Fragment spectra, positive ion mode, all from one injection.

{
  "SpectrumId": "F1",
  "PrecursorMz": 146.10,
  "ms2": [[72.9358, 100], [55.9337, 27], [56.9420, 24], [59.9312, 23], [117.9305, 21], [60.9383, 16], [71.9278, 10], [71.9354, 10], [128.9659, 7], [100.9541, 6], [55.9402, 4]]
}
Reads as inorganic or metal-containing ion. Eluted at 467 s.

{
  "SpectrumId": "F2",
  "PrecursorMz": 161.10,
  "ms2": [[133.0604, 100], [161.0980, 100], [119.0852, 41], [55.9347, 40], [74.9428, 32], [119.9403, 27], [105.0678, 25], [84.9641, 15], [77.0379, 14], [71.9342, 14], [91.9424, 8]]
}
Reads as inorganic or metal-containing ion. A better scan would help confirm this. Eluted at 468 s.

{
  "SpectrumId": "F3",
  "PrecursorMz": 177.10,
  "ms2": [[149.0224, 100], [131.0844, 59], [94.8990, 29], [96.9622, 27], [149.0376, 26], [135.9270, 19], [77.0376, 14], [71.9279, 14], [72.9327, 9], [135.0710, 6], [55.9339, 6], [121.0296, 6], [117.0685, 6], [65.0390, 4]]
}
Reads as inorganic or metal-containing ion. A better scan would help confirm this. Eluted at 468 s.

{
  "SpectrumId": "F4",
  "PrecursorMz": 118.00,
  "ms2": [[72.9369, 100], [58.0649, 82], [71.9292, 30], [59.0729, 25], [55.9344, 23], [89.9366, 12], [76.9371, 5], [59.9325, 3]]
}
Reads as inorganic or metal-containing ion. Eluted at 468 s.

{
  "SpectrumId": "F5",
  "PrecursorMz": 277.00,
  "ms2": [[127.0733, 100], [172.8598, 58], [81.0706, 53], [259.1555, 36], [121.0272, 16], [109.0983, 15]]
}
Reads as inorganic or metal-containing ion. A better scan would help confirm this. Eluted at 468 s.

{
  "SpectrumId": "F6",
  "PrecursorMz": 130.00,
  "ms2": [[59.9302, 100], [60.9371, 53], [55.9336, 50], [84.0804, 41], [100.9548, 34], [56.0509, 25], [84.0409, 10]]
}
Reads as inorganic or metal-containing ion. Eluted at 468 s.

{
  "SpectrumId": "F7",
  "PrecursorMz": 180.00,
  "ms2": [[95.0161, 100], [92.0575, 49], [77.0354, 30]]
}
Reads as inorganic or metal-containing ion. A better scan would help confirm this. Eluted at 468 s.

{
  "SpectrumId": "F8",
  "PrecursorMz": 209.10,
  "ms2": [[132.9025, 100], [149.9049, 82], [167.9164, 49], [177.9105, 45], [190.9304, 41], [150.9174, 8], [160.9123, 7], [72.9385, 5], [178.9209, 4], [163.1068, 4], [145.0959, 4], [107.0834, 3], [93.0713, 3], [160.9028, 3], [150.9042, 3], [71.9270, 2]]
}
Reads as inorganic or metal-containing ion. Eluted at 468 s.

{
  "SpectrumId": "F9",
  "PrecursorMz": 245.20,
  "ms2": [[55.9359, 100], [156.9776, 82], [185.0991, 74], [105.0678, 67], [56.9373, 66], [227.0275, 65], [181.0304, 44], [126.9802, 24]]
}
Reads as inorganic or metal-containing ion. A better scan would help confirm this. Eluted at 468 s.

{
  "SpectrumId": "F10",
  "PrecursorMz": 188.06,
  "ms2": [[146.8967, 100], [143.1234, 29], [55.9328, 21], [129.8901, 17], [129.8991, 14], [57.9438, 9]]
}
Reads as inorganic or metal-containing ion. Eluted at 469 s.

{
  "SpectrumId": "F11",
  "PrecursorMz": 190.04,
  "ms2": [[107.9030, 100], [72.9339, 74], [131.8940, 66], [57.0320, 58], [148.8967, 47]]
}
Reads as inorganic or metal-containing ion. A better scan would help confirm this. Eluted at 469 s.

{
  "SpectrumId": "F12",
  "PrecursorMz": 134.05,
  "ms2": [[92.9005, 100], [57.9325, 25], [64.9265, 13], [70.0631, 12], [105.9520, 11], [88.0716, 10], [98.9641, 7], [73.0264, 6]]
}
Reads as inorganic or metal-containing ion. A better scan would help confirm this. Eluted at 470 s.

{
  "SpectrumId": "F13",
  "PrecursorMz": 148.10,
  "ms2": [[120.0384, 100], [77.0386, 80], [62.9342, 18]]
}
Reads as inorganic or metal-containing ion. A better scan would help confirm this. Eluted at 470 s.

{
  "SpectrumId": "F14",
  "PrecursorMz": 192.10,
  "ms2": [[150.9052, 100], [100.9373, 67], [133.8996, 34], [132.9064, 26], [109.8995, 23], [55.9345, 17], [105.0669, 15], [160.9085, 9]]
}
Reads as inorganic or metal-containing ion. A better scan would help confirm this. Eluted at 470 s.

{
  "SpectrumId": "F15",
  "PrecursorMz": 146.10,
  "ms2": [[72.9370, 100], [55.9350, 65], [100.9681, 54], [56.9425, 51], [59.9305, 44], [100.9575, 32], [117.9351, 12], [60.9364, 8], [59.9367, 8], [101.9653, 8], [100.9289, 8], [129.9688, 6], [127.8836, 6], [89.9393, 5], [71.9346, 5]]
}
Reads as inorganic or metal-containing ion. Eluted at 470 s.

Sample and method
Organism or sample type: Mus musculus
MS platform: ABI Sciex 5600 TripleTOF
Preparation in this study: Serum extracted with 4 volumes cold methanol with deuterated internal standards, dried, redissolved in 10% acetonitrile; reversed-phase UPLC BEH C18, ABI Sciex 5600 TripleTOF.
Study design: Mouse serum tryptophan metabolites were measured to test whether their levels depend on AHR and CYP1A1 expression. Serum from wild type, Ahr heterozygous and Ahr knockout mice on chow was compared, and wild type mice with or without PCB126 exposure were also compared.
Material: serum
Genotype: Ahr heterozygous (Ahr+/-)
Treatment: none (chow diet)
Sample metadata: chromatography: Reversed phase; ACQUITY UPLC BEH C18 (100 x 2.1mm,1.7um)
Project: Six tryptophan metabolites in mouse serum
